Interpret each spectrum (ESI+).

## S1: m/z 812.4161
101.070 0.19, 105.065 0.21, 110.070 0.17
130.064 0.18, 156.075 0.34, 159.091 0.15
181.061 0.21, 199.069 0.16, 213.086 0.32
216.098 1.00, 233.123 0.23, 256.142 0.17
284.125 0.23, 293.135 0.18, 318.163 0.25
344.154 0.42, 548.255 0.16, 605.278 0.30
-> By mass alone: 159.091 C10H11N2+, 110.070 C5H8N3+, 105.065 C3H9N2O2+, 101.070 C4H9N2O+. Commonly read as 110.070 (histidine immonium), though other structures fit. Formula: undetermined. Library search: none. Eluted at 285 s.

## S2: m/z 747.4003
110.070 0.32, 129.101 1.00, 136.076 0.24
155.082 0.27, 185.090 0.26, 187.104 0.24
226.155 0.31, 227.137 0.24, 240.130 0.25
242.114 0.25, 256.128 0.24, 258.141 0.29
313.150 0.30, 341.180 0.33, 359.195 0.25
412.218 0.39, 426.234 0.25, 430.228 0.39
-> Likely formula C35H54N8O10 ([M+H]+, ion C35H55N8O10+). This scan alone may not settle the call. Confidence 0.90. Eluted at 288 s.

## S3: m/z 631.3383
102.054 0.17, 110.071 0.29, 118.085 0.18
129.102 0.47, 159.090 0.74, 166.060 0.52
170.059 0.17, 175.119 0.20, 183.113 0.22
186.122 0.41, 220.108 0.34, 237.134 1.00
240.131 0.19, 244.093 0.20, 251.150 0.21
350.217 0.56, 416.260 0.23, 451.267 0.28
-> By mass alone: 118.085 C5H12NO2+, 102.054 C4H8NO2+. Formula: undetermined. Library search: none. Eluted at 295 s.

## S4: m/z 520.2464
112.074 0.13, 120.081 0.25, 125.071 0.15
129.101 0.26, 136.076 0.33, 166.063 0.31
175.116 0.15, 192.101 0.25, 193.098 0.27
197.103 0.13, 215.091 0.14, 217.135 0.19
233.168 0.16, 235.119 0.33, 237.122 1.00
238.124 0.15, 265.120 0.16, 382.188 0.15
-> By mass alone: 125.071 C6H9N2O+. Formula: undetermined. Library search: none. Eluted at 306 s.

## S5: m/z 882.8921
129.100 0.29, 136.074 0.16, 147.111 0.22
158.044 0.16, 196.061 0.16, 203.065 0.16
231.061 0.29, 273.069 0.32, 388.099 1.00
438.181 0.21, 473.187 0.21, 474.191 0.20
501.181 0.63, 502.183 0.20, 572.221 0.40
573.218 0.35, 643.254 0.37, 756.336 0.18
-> Formula: undetermined. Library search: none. Eluted at 309 s.

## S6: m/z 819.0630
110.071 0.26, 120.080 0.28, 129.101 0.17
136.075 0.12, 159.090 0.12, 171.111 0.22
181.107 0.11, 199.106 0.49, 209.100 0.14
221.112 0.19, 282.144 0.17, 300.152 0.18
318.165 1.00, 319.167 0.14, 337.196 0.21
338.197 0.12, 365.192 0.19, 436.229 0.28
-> By mass alone: 110.071 C5H8N3+. Commonly read as 110.071 (histidine immonium), though other structures fit. Formula: undetermined. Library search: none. Eluted at 346 s.

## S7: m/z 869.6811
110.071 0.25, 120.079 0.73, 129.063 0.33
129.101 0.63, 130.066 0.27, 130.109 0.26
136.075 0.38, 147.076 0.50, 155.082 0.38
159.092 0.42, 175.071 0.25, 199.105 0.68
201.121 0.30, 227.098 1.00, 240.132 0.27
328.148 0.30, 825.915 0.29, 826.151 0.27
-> By mass alone: 130.066 C9H8N+. Commonly read as 130.066 (indole methylene), though other structures fit. Formula: undetermined. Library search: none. Eluted at 351 s.

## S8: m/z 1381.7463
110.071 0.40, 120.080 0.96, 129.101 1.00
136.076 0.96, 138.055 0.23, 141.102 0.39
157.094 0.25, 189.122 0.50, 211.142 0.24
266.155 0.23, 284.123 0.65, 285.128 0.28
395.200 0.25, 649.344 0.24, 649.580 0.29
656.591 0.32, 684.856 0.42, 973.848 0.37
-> Formula: undetermined. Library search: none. Eluted at 410 s.

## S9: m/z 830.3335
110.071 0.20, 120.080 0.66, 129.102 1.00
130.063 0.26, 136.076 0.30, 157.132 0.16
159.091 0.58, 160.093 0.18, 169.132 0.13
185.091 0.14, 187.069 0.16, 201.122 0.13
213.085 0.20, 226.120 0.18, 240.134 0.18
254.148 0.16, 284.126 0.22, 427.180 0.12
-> By mass alone: 159.091 C10H11N2+, 110.071 C5H8N3+. Commonly read as 159.091 (tryptophan immonium), 110.071 (histidine immonium), though other structures fit. Formula: undetermined. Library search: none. Eluted at 423 s.

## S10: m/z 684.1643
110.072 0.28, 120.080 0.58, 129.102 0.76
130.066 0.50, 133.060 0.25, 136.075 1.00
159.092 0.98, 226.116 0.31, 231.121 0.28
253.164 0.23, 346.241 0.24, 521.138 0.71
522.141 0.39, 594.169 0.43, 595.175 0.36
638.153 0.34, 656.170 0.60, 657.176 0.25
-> Precursor loses CO to 656.170. By mass alone: 130.066 C9H8N+. Commonly read as 130.066 (indole methylene), though other structures fit. Formula: undetermined. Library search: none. Eluted at 433 s.

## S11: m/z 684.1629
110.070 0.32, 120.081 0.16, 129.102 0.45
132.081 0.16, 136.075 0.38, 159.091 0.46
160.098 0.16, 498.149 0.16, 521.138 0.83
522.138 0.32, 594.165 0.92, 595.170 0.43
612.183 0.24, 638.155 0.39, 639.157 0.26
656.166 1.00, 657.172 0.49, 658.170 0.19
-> Precursor loses CO to 656.166, CH2O2 to 638.155. By mass alone: 159.091 C10H11N2+, 132.081 C9H10N+. Commonly read as 159.091 (tryptophan immonium), though other structures fit. Formula: undetermined. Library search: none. Eluted at 436 s.

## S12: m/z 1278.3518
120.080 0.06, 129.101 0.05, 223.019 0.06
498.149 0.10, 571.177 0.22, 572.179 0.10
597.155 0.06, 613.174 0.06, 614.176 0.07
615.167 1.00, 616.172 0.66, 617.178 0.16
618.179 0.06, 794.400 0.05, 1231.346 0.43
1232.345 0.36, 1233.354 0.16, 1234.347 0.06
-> Precursor loses CH2O2 to 1232.345. Formula: undetermined. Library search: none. Eluted at 438 s.

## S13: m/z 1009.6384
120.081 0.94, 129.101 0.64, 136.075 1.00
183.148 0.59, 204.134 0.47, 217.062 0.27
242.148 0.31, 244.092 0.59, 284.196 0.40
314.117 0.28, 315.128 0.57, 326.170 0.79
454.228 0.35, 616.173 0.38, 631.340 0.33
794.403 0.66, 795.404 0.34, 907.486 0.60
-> Formula: undetermined. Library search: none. Eluted at 440 s.

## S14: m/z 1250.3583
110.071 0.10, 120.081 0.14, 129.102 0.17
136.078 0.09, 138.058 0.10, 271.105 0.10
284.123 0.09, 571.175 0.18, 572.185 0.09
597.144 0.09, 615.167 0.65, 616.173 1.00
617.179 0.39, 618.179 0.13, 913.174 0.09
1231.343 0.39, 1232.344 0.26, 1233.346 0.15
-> Precursor loses H2O to 1232.344. By mass alone: 110.071 C5H8N3+. Formula: undetermined. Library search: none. Eluted at 441 s.

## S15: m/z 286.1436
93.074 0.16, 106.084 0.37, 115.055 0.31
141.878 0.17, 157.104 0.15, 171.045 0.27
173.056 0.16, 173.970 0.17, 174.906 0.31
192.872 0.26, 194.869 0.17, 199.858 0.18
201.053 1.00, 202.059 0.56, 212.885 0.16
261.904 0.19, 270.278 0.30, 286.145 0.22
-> Fragments: 201.053 C12H9O3+, 115.055 C9H7+. [M+H]+ of C17H19NO3; best candidate, uncertain: Piperine, O=C(C=CC=Cc1ccc2c(c1)OCO2)N1CCCCC1. Much of the strong signal is not assigned to this ion. Eluted at 442 s.

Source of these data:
Sample origin: Homo sapiens
Mass spectrometer: maXis
Study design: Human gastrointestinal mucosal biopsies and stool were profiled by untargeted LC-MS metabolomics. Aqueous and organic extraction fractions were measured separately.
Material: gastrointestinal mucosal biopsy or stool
Method: aqueous extract, maXis
Project: Human dataset
Tags: Human, Gastrointestinal tract
